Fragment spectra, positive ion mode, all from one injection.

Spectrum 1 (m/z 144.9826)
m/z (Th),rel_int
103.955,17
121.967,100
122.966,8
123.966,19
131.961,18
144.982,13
Reads as inorganic or metal-containing ion. (p = 0.80). RT = 9.7 min

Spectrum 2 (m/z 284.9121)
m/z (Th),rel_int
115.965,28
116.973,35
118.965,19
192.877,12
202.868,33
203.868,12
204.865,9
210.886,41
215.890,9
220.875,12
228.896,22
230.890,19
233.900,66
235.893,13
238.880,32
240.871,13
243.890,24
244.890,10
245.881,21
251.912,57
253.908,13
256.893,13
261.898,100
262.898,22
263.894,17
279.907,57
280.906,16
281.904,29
Reads as inorganic or metal-containing ion. (p = 0.80). RT = 9.7 min

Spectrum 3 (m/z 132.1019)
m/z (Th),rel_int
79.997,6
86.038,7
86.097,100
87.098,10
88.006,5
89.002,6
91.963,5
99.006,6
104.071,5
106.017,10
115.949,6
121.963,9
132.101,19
[M+H]+ of C6H13NO2; a weak lead is Leucine, CC(C)CC(N)C(=O)O or something close to it. Class: Carboxylic acids and derivatives. This scan alone may not settle the call. (p = 0.64). RT = 10.0 min.
Fragment ions: m/z 86.097 C5H12N+ (CH2O2 lost); m/z 104.071 C4H10NO2+ (C2H4 lost); m/z 132.101 precursor
Possible structures for C6H13NO2 [M+H]+ (probability): Leucine, CC(C)CC(N)C(=O)O: 0.64; Isoleucine, CCC(C)C(N)C(=O)O: 0.05; not listed: 0.31

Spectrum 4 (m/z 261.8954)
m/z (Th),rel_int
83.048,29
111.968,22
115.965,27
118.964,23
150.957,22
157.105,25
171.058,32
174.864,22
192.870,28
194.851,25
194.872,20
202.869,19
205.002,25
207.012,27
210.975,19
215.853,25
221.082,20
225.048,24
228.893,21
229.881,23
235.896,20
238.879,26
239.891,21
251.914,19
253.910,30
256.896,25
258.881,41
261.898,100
Ion formula probably C4H2BrNNaO6+. This scan alone may not settle the call. Much of the strong signal is not assigned to this ion. RT = 9.9 min

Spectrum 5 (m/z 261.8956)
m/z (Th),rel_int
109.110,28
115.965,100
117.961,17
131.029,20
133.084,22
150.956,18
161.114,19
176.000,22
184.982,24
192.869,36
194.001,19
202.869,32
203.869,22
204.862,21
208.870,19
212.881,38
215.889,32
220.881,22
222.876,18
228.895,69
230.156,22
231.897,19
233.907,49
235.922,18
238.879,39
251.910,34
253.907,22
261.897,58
Ion formula probably C4H2BrNNaO6+. This scan alone may not settle the call. Much of the strong signal is not assigned to this ion. RT = 9.9 min

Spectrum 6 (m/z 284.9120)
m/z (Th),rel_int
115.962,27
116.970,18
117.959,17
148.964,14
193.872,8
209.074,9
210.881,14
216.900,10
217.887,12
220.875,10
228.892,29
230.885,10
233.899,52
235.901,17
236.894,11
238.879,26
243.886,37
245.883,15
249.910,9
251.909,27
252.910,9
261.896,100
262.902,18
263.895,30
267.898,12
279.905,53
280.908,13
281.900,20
Reads as inorganic or metal-containing ion. This scan alone may not settle the call. (p = 0.78). RT = 9.7 min

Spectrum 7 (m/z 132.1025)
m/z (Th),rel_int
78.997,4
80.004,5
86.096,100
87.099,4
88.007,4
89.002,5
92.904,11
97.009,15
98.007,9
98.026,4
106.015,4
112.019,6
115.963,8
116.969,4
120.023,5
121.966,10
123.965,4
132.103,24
Ion C6H14NO2+, likely [M+H]+ of C6H13NO2; structure open. Class: Carboxylic acids and derivatives. This scan alone may not settle the call. (p = 0.93). RT = 9.7 min.
Fragment ions: m/z 86.096 C5H12N+ (CH2O2 lost); m/z 132.103 precursor
Possible structures for C6H13NO2 [M+H]+ (probability): Leucine, CC(C)CC(N)C(=O)O: 0.47; Isoleucine, CCC(C)C(N)C(=O)O: 0.06; not listed: 0.47

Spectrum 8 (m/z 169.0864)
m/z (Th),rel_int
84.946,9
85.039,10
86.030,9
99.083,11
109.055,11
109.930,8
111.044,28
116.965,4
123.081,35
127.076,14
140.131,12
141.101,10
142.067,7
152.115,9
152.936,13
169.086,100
Ion C9H13O3+, likely [M+H]+ of C9H12O3; structure open. RT = 9.9 min

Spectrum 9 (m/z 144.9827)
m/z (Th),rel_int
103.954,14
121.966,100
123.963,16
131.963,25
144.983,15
Reads as inorganic or metal-containing ion. (p = 0.80). RT = 9.7 min

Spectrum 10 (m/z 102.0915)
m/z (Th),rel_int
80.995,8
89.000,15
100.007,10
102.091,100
Ion formula probably C5H12NO+. RT = 9.9 min

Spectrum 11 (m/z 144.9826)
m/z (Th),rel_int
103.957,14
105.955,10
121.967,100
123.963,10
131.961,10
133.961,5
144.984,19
Reads as inorganic or metal-containing ion. (p = 0.80). RT = 9.7 min

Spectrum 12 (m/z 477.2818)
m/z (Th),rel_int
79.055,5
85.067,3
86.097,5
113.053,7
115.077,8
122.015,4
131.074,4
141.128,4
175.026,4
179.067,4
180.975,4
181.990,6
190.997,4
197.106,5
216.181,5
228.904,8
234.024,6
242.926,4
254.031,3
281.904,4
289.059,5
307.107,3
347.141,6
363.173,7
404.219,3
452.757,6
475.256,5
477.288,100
Unassigned. RT = 9.8 min

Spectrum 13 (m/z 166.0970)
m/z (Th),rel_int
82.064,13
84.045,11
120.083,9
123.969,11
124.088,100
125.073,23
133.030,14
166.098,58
Ion C8H12N3O+, likely [M+H]+ of C8H11N3O; structure open. (p = 0.83). RT = 10.0 min.
Fragment ions: m/z 82.064 C5H8N+ (C3H4N2O lost); m/z 84.045 C4H6NO+ (C4H6N2 lost); m/z 124.088 C6H10N3+ (C2H2O lost); m/z 166.098 precursor

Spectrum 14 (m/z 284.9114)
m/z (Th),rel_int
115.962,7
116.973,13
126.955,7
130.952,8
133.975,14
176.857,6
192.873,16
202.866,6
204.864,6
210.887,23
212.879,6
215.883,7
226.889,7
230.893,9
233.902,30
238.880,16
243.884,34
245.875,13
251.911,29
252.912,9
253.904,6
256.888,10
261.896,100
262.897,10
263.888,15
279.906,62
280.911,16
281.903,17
Reads as inorganic or metal-containing ion. This scan alone may not settle the call. (p = 0.78). RT = 9.7 min

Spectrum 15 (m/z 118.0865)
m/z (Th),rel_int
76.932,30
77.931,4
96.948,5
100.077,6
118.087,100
The ion is C5H12NO2+. RT = 10.0 min

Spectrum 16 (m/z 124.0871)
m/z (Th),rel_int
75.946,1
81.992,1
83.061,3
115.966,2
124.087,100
The ion is C6H10N3+. RT = 9.9 min

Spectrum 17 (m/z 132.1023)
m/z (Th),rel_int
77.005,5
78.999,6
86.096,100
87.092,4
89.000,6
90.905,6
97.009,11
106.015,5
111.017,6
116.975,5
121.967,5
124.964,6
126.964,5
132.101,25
Ion C6H14NO2+, likely [M+H]+ of C6H13NO2; structure open. Class: Carboxylic acids and derivatives. This scan alone may not settle the call. (p = 0.93). RT = 9.7 min.
Fragment ions: m/z 86.096 C5H12N+ (CH2O2 lost); m/z 132.101 precursor
Possible structures for C6H13NO2 [M+H]+ (probability): Leucine, CC(C)CC(N)C(=O)O: 0.48; Isoleucine, CCC(C)C(N)C(=O)O: 0.06; not listed: 0.46

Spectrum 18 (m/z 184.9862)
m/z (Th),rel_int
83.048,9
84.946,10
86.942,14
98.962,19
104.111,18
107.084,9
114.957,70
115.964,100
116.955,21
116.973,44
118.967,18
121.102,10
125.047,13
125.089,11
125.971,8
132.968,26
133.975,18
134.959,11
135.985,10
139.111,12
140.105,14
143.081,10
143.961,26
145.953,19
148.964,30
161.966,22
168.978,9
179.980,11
Reads as inorganic or metal-containing ion. This scan alone may not settle the call. (p = 0.78). RT = 9.8 min

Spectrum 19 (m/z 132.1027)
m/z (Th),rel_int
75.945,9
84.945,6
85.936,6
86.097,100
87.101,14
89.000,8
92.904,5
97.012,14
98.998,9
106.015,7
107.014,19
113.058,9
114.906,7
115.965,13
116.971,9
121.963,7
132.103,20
Ion C6H14NO2+, likely [M+H]+ of C6H13NO2; structure open. Class: Carboxylic acids and derivatives. (p = 0.83). RT = 9.7 min.
Fragment ions: m/z 86.097 C5H12N+ (CH2O2 lost); m/z 132.103 precursor
Possible structures for C6H13NO2 [M+H]+ (probability): Leucine, CC(C)CC(N)C(=O)O: 0.17; Isoleucine, CCC(C)C(N)C(=O)O: 0.04; not listed: 0.79

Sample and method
Mass spectrometer: maXis
Run type: pooled QC
Data set: CMI - UVA Fecal Metabolomics 10.11.2018
